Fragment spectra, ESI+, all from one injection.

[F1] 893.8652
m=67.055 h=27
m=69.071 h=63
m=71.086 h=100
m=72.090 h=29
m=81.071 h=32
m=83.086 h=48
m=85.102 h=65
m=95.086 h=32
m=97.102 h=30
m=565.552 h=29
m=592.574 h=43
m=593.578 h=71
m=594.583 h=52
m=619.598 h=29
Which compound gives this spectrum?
Ion formula probably C56H113N2O5+. This ion alone may not settle the call. Confidence 0.84. Retention 11.8 min. CE 40.

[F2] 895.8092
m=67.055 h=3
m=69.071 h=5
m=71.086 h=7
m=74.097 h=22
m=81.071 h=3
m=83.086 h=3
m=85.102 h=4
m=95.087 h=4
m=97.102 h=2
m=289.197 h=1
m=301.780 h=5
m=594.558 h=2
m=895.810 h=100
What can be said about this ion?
Composition C57H108NaO5+; not identified further. This ion alone may not settle the call. Retention 11.8 min. CE 40.

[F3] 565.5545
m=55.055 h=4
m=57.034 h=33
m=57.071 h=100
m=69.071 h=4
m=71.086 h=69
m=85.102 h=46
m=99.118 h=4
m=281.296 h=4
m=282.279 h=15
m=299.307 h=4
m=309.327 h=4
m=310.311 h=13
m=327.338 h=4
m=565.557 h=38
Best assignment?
Ranked ion formulas (unconfirmed): C37H73O3+, score 0.52. The first would be C37H72O3 as [M+H]+. Assuming C37H73O3+: peaks explained: 85.102 C6H13+, 71.086 C5H11+, 57.071 C4H9+, 57.034 C3H5O+. Retention 11.8 min. CE 40.

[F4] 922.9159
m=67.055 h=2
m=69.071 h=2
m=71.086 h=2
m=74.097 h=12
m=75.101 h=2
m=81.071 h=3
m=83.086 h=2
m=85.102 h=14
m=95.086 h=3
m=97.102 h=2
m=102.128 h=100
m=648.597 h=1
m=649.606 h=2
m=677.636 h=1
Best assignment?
Low-mass fragments fit 102.128 C6H16N+, 85.102 C6H13+, 74.097 C4H12N+. Retention 11.8 min. CE 40.

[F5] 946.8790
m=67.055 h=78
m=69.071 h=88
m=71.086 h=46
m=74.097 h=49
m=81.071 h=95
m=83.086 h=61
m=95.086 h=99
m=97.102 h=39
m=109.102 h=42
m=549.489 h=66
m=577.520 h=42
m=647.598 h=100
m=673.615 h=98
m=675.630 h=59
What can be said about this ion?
Peaks explained: 95.086 C7H11+, 81.071 C6H9+, 69.071 C5H9+. Composition C60H116NO6+; not identified further. Likely class: Glycerolipids. Confidence 0.98. Retention 11.8 min. CE 40.

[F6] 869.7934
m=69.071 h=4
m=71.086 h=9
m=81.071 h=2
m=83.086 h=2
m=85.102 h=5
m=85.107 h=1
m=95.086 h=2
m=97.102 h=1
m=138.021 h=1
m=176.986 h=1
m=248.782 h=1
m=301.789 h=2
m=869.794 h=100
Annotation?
Assigned ions: 85.102 C6H13+, 71.086 C5H11+, 69.071 C5H9+. Ion formula probably C55H106NaO5+. Confidence 0.50. Retention 11.8 min. CE 40.

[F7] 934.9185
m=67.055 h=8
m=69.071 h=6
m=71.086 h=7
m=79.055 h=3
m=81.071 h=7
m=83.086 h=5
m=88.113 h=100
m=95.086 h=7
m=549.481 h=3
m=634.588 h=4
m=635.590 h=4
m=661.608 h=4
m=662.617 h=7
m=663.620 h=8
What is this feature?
Low-mass fragments fit 95.086 C7H11+, 88.113 C5H14N+, 81.071 C6H9+, 71.086 C5H11+, 69.071 C5H9+, 67.055 C5H7+. The spectrum may be mixed. Retention 11.8 min. CE 40.

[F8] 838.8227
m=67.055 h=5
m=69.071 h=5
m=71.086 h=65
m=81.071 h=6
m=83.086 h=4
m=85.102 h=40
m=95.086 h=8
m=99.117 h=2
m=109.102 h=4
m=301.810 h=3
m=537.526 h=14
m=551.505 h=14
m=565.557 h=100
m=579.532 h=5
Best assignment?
Composition C53H108NO5+; not identified further. Likely class: Glycerolipids. Confidence 0.98. Retention 11.8 min. CE 40.

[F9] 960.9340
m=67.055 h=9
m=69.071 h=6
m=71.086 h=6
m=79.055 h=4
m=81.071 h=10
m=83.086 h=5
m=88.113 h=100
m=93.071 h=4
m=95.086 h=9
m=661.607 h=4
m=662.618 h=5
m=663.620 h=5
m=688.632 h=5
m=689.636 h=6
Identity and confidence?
Low-mass fragments fit 95.086 C7H11+, 88.113 C5H14N+, 81.071 C6H9+, 71.086 C5H11+, 69.071 C5H9+, 67.055 C5H7+. The spectrum may be mixed. Retention 11.8 min. CE 40.

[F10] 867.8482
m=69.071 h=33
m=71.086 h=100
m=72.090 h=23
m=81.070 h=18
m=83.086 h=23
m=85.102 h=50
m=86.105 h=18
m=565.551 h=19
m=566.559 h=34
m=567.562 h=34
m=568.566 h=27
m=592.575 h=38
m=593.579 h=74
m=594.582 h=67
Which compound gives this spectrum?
Ion formula probably C54H111N2O5+. This ion alone may not settle the call. Confidence 0.80. Retention 11.8 min. CE 40.

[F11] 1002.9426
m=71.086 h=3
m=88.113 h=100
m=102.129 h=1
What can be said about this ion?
Ion formula probably C64H124NO6+. Confidence 0.83. Retention 11.7 min. CE 40.

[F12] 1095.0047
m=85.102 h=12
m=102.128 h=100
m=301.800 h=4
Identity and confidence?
Ion formula probably C71H132NO6+. A better scan would help confirm this. Confidence 0.79. Retention 11.8 min. CE 40.

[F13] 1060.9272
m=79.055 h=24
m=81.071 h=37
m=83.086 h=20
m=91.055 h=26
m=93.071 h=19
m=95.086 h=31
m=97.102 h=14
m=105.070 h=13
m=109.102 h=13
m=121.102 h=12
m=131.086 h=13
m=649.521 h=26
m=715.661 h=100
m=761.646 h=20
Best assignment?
Assigned ions: 649.521 C43H69O4+, 95.086 C7H11+, 91.055 C7H7+, 81.071 C6H9+. Composition C69H122NO6+; not identified further. Likely class: Glycerolipids. Confidence 0.97. Retention 11.8 min. CE 40.

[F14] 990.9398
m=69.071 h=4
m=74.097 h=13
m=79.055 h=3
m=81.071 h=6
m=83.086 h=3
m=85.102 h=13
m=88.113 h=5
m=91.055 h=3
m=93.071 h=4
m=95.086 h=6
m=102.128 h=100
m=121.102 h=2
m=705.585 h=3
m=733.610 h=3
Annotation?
Ion formula probably C63H124NO6+. Confidence 0.83. The spectrum may be mixed. Retention 11.7 min. CE 40.

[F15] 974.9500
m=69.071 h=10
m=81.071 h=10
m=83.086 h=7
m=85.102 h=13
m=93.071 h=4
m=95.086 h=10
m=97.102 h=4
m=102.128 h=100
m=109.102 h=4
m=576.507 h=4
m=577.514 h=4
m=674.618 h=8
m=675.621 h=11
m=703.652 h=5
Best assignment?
Low-mass fragments fit 102.128 C6H16N+, 95.086 C7H11+, 85.102 C6H13+, 83.086 C6H11+, 81.071 C6H9+, 69.071 C5H9+. The spectrum may be mixed. Retention 11.8 min. CE 40.

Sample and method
Source: Homo sapiens
Instrument: Thermo Q Exactive HF hybrid Orbitrap
Strain: A549
Treatment: mock infection (DMEM only)
Material: A549 cells
Time: 4 days
Dataset: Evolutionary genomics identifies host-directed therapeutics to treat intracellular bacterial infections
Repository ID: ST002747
